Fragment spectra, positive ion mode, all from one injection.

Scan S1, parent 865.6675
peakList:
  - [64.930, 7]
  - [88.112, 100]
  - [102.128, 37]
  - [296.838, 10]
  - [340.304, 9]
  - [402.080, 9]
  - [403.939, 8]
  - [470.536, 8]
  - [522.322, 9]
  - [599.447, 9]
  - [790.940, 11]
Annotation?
Composition C53H94KO6+; not identified further. Another ion of the same compound would help confirm this. Much of the strong signal is not assigned to this ion. Observed at 13.7 min. Energy setting: 22.5.

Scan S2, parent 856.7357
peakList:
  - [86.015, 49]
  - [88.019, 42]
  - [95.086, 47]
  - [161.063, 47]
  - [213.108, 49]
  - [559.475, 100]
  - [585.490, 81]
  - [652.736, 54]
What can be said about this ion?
Ion formula probably C54H98NO6+. Observed at 13.4 min. Energy setting: 22.5.
Annotated peaks: 95.086: C7H11+; 559.475: C36H63O4+; 585.490: C38H65O4+

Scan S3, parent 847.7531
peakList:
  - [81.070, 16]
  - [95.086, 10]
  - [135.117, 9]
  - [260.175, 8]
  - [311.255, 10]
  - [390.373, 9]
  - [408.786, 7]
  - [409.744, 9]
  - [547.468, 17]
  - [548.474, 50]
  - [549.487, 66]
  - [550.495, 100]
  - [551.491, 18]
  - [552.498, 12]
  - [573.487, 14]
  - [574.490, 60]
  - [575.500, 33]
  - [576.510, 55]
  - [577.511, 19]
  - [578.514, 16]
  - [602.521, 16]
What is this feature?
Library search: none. No formula scored well. Low-mass fragments fit 135.117 C10H15+, 95.086 C7H11+, 81.070 C6H9+. Observed at 13.7 min. Energy setting: 22.5.

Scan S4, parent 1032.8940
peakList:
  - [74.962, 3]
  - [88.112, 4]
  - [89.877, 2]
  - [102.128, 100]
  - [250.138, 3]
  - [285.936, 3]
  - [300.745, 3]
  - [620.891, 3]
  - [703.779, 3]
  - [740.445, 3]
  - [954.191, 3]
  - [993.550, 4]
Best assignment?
Ion formula probably C67H118NO6+. Confidence 0.61. Observed at 14.0 min. Energy setting: 22.5.

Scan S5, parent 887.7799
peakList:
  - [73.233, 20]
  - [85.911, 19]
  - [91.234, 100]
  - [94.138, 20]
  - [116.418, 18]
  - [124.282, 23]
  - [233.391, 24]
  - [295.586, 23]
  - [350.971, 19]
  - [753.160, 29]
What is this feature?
Ion formula probably C55H103N2O6+. Another ion of the same compound would help confirm this. Much of the strong signal is not assigned to this ion. Observed at 13.9 min. Energy setting: 22.5.

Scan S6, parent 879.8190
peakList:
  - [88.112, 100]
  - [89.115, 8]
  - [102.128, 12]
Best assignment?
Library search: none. No formula scored well. Low-mass fragments fit 102.128 C6H16N+, 88.112 C5H14N+. The spectrum may be mixed. Observed at 13.9 min. Energy setting: 22.5.

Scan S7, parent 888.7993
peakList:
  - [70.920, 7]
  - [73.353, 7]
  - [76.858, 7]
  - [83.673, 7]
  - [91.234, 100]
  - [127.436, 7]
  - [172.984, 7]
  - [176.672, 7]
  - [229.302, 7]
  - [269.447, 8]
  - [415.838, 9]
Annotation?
Ion formula probably C56H106NO6+. A better scan would help confirm this. Much of the strong signal is not assigned to this ion. Observed at 13.8 min. Energy setting: 22.5.

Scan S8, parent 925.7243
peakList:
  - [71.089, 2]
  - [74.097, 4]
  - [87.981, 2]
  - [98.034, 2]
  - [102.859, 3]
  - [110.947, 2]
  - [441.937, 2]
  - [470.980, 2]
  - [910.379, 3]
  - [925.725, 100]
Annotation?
Composition C59H98NaO6+; not identified further. Another ion of the same compound would help confirm this. Observed at 13.5 min. Energy setting: 22.5.

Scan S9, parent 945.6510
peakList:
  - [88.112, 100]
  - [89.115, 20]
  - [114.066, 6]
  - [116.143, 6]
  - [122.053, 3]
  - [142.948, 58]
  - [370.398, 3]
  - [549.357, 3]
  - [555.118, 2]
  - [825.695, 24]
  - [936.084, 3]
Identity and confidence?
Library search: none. No formula scored well. Low-mass fragments fit 116.143 C7H18N+, 88.112 C5H14N+. Observed at 13.9 min. Energy setting: 22.5.

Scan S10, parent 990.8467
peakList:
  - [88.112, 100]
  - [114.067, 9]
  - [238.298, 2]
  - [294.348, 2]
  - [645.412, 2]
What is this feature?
Ion formula probably C64H112NO6+. Confidence 0.59. Observed at 13.6 min. Energy setting: 22.5.

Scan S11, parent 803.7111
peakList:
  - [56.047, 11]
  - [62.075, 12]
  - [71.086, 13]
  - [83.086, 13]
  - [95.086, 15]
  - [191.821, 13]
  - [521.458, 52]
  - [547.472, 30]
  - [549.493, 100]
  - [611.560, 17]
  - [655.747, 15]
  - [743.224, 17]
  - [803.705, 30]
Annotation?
Composition C51H95O6+; not identified further. Observed at 13.8 min. Energy setting: 22.5.

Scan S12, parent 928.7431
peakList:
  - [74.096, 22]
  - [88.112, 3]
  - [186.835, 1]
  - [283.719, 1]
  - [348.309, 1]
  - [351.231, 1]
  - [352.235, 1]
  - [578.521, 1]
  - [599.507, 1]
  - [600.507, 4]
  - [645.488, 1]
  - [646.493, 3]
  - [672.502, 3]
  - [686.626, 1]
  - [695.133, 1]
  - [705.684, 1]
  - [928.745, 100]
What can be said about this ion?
Composition C59H100NaO6+; not identified further. What was isolated is the M+1 isotope of that ion. Observed at 14.0 min. Energy setting: 22.5.

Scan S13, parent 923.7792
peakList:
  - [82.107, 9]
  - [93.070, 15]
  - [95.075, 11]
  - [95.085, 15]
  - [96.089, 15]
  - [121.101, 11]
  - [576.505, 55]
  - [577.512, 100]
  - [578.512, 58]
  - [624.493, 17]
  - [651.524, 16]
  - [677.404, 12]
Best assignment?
Ion formula probably C58H103N2O6+. Another ion of the same compound would help confirm this. Confidence 0.75. Observed at 13.6 min. Energy setting: 22.5.
Annotated peaks: 93.070: C7H9+; 95.085: C7H11+; 121.101: C9H13+; 578.512: C36H68NO4+; 651.524: C42H69NO4+•

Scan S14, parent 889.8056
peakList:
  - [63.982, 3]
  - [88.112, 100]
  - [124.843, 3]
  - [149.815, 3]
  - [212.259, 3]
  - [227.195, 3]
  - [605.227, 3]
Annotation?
Ion formula probably C56H106NO6+. What was isolated is the M+1 isotope of that ion. Confidence 0.70. Observed at 13.9 min. Energy setting: 22.5.

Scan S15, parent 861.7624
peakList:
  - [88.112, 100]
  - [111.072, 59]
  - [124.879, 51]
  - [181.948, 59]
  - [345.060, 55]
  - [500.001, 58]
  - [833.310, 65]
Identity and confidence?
Ion formula probably C53H101N2O6+. Another ion of the same compound would help confirm this. Much of the strong signal is not assigned to this ion. Observed at 13.8 min. Energy setting: 22.5.

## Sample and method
Organism: Homo sapiens
Mass spectrometer: Thermo Q Exactive Orbitrap
Strain: HepG2
Material: HepG2 cells
Method: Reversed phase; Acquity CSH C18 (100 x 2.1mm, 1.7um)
Time: 24 h
Treatment: untreated control
Run details: variable: Control
Title: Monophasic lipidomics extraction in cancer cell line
